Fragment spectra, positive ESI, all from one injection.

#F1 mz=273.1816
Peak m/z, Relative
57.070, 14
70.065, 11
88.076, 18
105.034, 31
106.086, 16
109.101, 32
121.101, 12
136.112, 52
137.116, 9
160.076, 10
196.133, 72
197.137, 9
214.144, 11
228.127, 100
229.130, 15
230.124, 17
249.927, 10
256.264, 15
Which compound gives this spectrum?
By mass alone: 136.112 C9H14N+, 121.101 C9H13+, 109.101 C8H13+, 106.086 C4H12NO2+, 88.076 C4H10NO+, 70.065 C4H8N+, 57.070 C4H9+. No confident formula. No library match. Elutes at 3.8 min.

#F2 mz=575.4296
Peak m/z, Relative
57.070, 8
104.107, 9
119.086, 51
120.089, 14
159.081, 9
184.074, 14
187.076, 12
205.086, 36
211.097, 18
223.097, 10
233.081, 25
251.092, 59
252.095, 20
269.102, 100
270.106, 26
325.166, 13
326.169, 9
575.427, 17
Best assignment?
Best ion formula, uncertain: C33H60NaO6+. Another ion of the same compound would help confirm this. Elutes at 6.0 min.

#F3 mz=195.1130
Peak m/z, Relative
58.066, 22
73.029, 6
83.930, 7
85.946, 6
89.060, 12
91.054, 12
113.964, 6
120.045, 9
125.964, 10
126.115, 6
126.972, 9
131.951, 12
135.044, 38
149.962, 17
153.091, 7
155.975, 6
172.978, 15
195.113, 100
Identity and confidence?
C10H15N2O2+; most likely C10H14N2O2 as [M+H]+. No structure assigned. Elutes at 0.6 min.
Fragment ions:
  58.066: C3H8N+
  73.029: C3H5O2+
  91.054: C7H7+
  120.045: C7H6NO+
  135.044: C8H7O2+
  153.091: C9H13O2+
  195.113: C10H15N2O2+ precursor

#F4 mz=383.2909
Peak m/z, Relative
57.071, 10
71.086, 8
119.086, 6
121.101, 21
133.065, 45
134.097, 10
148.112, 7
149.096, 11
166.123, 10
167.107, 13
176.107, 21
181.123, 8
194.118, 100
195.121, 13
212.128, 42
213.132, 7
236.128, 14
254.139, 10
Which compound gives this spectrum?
C21H39N2O4+; most likely C21H35NO4 as [M+NH4]+. No structure assigned. Elutes at 5.4 min.
Fragment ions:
  57.071: C4H9+
  71.086: C5H11+
  119.086: C9H11+
  121.101: C9H13+
  133.065: C9H9O+
  134.097: C9H12N+
  148.112: C10H14N+
  149.096: C10H13O+
  166.123: C10H16NO+
  167.107: C10H15O2+
  176.107: C11H14NO+
  181.123: C11H17O2+
  194.118: C11H16NO2+
  212.128: C11H18NO3+
  254.139: C13H20NO4+

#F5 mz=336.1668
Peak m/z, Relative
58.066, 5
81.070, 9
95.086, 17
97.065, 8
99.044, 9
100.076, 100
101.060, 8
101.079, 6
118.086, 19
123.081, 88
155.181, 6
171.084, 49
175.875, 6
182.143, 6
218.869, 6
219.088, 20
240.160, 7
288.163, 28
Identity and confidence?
Best ion formula, uncertain: C14H26NO8+. Elutes at 3.7 min.
Fragment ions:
  58.066: C3H8N+
  81.070: C6H9+
  95.086: C7H11+
  97.065: C6H9O+
  99.044: C5H7O2+
  100.076: C5H10NO+
  101.060: C5H9O2+
  118.086: C5H12NO2+
  123.081: C8H11O+
  240.160: C13H22NO3+

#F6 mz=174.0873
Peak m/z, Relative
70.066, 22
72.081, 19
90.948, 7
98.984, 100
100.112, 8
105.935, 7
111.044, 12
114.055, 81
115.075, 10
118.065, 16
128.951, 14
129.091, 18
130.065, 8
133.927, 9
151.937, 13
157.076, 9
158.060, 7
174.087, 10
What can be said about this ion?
Best ion formula, uncertain: C6H12N3O3+. Another ion of the same compound would help confirm this. Much of the strong signal is not assigned to this ion. Elutes at 0.6 min.

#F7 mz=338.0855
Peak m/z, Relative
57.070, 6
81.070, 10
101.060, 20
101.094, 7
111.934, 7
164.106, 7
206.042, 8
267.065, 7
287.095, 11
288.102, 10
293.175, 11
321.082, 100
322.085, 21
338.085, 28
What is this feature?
By mass alone: 101.060 C5H9O2+, 81.070 C6H9+, 57.070 C4H9+. Tentative formulas, best first: C19H16NO3S+ (55% of fragment height); C8H21NO11P+ (48% of fragment height). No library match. Elutes at 3.9 min.

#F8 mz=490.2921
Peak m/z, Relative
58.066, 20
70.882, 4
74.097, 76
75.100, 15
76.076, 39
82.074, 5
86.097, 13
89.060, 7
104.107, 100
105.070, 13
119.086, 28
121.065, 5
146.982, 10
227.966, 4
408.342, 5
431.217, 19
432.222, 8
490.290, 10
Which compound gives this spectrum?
A weak lead: LPC 14:0, C22H46NO7P, [M+Na]+. Elutes at 4.6 min.
Fragment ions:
  58.066: C3H8N+
  74.097: C4H12N+
  76.076: C3H10NO+
  86.097: C5H12N+
  89.060: C4H9O2+
  104.107: C5H14NO+
  105.070: C8H9+
  119.086: C9H11+
  121.065: C8H9O+
  146.982: C2H5NaO4P+
  431.217: C19H37NaO7P+
  490.290: C22H46NNaO7P+ precursor

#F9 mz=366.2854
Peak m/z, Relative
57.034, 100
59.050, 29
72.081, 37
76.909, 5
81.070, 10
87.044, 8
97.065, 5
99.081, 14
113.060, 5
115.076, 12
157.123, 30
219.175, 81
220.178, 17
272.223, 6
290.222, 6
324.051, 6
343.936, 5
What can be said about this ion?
The ion is C18H40NO6+. This scan alone may not settle the call. Elutes at 4.0 min.
Fragment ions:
  57.034: C3H5O+
  59.050: C3H7O+
  81.070: C6H9+
  87.044: C4H7O2+
  97.065: C6H9O+
  99.081: C6H11O+
  113.060: C6H9O2+
  115.076: C6H11O2+
  157.123: C9H17O2+
  219.175: C15H23O+
  272.223: C15H30NO3+

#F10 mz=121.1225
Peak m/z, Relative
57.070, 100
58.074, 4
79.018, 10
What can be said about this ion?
No confident formula. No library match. Elutes at 0.9 min.

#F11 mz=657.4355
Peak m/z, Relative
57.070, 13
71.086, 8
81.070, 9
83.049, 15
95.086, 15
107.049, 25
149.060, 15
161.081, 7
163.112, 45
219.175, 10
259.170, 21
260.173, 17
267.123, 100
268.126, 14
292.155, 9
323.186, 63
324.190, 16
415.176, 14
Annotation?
By mass alone: 163.112 C11H15O+, 161.081 C7H13O4+, 107.049 C7H7O+, 95.086 C7H11+, 83.049 C5H7O+, 81.070 C6H9+, 71.086 C5H11+, 57.070 C4H9+. No confident formula. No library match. Elutes at 6.5 min.

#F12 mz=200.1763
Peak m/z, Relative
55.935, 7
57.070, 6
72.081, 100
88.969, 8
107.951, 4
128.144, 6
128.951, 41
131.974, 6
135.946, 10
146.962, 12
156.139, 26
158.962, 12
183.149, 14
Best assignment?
C10H22N3O+; most likely C10H18N2O as [M+NH4]+. No structure assigned. Elutes at 2.7 min.
Fragment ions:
  57.070: C4H9+
  72.081: C4H10N+
  128.144: C8H18N+
  156.139: C9H18NO+
  183.149: C10H19N2O+

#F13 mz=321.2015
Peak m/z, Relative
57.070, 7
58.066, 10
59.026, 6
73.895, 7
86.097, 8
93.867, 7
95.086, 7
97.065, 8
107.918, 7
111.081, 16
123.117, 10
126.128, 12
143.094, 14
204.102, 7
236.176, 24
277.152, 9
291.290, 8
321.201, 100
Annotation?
By mass alone: 126.128 C8H16N+, 123.117 C9H15+, 111.081 C7H11O+, 97.065 C6H9O+, 95.086 C7H11+, 86.097 C5H12N+, 58.066 C3H8N+, 57.070 C4H9+. Often a marker: 86.097 (leucine or isoleucine immonium); isomers are possible. No confident formula. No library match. Elutes at 3.4 min.

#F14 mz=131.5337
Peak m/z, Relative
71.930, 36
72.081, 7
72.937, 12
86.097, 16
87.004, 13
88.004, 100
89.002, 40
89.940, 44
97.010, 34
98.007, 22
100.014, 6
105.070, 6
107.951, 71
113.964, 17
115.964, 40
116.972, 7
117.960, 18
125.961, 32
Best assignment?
No confident formula. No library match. Elutes at 3.7 min.

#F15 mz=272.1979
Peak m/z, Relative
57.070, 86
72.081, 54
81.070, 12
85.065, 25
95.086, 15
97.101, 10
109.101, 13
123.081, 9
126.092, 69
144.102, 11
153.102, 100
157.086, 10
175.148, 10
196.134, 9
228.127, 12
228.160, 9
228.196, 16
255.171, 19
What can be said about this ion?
Losses from the precursor: NH3 to 255.171. By mass alone: 157.086 C8H13O3+, 153.102 C8H13N2O+, 144.102 C7H14NO2+, 126.092 C7H12NO+, 123.081 C8H11O+, 109.101 C8H13+, 97.101 C7H13+, 95.086 C7H11+, 85.065 C5H9O+, 81.070 C6H9+, 72.081 C4H10N+. No confident formula. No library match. Elutes at 3.6 min.

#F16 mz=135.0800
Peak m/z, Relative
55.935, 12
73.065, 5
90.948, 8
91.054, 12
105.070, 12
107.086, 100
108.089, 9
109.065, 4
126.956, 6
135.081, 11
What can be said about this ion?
C9H11O+; most likely C9H10O as [M+H]+. No structure assigned. Elutes at 4.6 min.
Structure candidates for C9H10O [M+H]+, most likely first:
  3,4-Dimethylbenzaldehyde, Cc1ccc(C=O)cc1C 15%
  2,4-Dimethylbenzaldehyde, Cc1ccc(C=O)c(C)c1 7%
  3,5-Dimethylbenzaldehyde, Cc1cc(C)cc(C=O)c1 4%
  none of these 74%
Fragment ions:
  91.054: C7H7+
  105.070: C8H9+
  107.086: C8H11+
  109.065: C7H9O+
  135.081: C9H11O+ precursor

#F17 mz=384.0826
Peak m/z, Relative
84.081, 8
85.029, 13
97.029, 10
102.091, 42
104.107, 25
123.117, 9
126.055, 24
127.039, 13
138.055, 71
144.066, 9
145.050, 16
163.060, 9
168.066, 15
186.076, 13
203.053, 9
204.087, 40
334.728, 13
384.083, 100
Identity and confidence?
By mass alone: 168.066 C8H10NO3+, 163.060 C6H11O5+, 145.050 C6H9O4+, 144.066 C6H10NO3+, 138.055 C7H8NO2+, 127.039 C6H7O3+, 126.055 C6H8NO2+, 123.117 C9H15+, 104.107 C5H14NO+, 102.091 C5H12NO+, 97.029 C5H5O2+, 85.029 C4H5O2+, 84.081 C5H10N+. Often a marker: 104.107 (choline); isomers are possible. No confident formula. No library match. Elutes at 0.3 min.

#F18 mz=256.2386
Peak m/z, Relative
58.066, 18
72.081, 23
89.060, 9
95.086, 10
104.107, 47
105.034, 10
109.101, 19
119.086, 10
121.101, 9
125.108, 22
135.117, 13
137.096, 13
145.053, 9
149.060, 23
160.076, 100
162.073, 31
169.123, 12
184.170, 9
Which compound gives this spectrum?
By mass alone: 125.108 C7H13N2+, 109.101 C8H13+, 104.107 C5H14NO+, 95.086 C7H11+, 72.081 C4H10N+, 58.066 C3H8N+. Often a marker: 104.107 (choline); isomers are possible. No confident formula. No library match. Elutes at 4.0 min.

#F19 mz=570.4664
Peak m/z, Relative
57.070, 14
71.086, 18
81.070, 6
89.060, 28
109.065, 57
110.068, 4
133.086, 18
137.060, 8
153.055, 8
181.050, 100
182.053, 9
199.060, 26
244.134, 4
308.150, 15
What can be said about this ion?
By mass alone: 153.055 C8H9O3+, 137.060 C8H9O2+, 133.086 C6H13O3+, 109.065 C7H9O+, 89.060 C4H9O2+, 81.070 C6H9+, 71.086 C5H11+. Often a marker: 133.086 (polyethylene glycol unit), 89.060 (polyethylene glycol unit); isomers are possible. No confident formula. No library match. Elutes at 6.1 min.

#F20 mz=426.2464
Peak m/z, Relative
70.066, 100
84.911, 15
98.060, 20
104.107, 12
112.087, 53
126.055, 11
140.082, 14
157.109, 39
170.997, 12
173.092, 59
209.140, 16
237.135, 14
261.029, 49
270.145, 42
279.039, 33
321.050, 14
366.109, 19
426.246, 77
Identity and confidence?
Tentatively NC(N)=NCCCC(N)C(=O)N1CCCC1C(=O)N1CCCC1C(=O)NCC(=O)O or a related isomer (C18H31N7O5, [M+H]+). Elutes at 0.3 min.
Structure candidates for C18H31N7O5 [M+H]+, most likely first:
  NC(N)=NCCCC(N)C(=O)N1CCCC1C(=O)N1CCCC1C(=O)NCC(=O)O 10%
  none of these 90%
Fragment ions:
  70.066: C4H8N+
  98.060: C5H8NO+
  104.107: C5H14NO+
  112.087: C5H10N3+
  126.055: C6H8NO2+
  140.082: C6H10N3O+
  157.109: C6H13N4O+
  173.092: C7H13N2O3+
  209.140: C10H17N4O+
  237.135: C11H17N4O2+
  270.145: C12H20N3O4+
  426.246: C18H32N7O5+ precursor

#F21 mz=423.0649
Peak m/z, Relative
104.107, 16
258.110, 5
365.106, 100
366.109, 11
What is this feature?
Likely metal adduct ion. Elutes at 0.3 min.

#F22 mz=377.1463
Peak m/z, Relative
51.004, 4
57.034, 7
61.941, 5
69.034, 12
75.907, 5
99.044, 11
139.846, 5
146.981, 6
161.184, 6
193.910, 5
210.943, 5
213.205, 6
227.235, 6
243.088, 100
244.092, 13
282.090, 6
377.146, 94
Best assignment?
Likely Riboflavin, Cc1cc2nc3c(=O)[nH]c(=O)nc-3n(CC(O)C(O)C(O)CO)c2cc1C or a close isomer (C17H20N4O6, [M+H]+). This scan alone may not settle the call. Elutes at 0.5 min.
Structure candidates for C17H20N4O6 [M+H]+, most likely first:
  Riboflavin, Cc1cc2nc3c(=O)[nH]c(=O)nc-3n(CC(O)C(O)C(O)CO)c2cc1C 40%
  Cc1ccc2c(nc3c(=O)[nH]c(=O)nc-3n2CC(O)C(O)C(O)CO)c1C 4%
  none of these 56%
Fragment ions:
  57.034: C3H5O+
  69.034: C4H5O+
  99.044: C5H7O2+
  243.088: C12H11N4O2+
  377.146: C17H21N4O6+ precursor

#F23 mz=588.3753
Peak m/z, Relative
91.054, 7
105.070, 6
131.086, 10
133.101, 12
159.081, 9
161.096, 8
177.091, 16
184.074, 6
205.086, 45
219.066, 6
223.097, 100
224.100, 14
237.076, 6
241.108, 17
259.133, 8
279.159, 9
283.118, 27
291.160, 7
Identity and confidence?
Tentative formulas, best first: C30H54NO10+ (95% of fragment height). Under C30H54NO10+: fragment formulas: 291.160 C17H23O4+, 283.118 C14H19O6+, 279.159 C16H23O4+, 259.133 C16H19O3+, 241.108 C12H17O5+, 237.076 C12H13O5+, 223.097 C12H15O4+, 219.066 C12H11O4+, 205.086 C12H13O3+, 177.091 C11H13O2+, 161.096 C11H13O+, 159.081 C11H11O+, 133.101 C10H13+, 131.086 C10H11+, 105.070 C8H9+, 91.054 C7H7+. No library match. Elutes at 6.6 min.

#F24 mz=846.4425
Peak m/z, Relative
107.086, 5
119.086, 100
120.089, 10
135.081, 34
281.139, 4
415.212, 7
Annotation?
By mass alone: 135.081 C9H11O+, 119.086 C9H11+. No confident formula. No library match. Elutes at 4.6 min.

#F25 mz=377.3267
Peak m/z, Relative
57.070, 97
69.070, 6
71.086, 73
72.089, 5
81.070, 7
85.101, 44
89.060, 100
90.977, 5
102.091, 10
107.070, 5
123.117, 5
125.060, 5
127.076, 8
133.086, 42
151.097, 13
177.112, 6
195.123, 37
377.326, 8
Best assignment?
Tentatively 2-[2-[2-(2-tridecoxyethoxy)ethoxy]ethoxy]ethanol, CCCCCCCCCCCCCOCCOCCOCCOCCO or a related isomer (C21H44O5, [M+H]+). Elutes at 5.6 min.
Structure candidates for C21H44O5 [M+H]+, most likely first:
  2-[2-[2-(2-tridecoxyethoxy)ethoxy]ethoxy]ethanol, CCCCCCCCCCCCCOCCOCCOCCOCCO 57%
  none of these 43%
Fragment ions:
  57.070: C4H9+
  69.070: C5H9+
  71.086: C5H11+
  81.070: C6H9+
  85.101: C6H13+
  107.070: C4H11O3+
  123.117: C9H15+
  125.060: C7H9O2+
  127.076: C7H11O2+
  151.097: C6H15O4+
  195.123: C8H19O5+
  377.326: C21H45O5+ precursor

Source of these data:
Source: Mus musculus
Acquired on: Q Exactive
Method: C18 positive mode DDA Q Exactive
Dataset: Maternal Infant Mouse Antibiotics
Tags: antibiotics, milk
MassIVE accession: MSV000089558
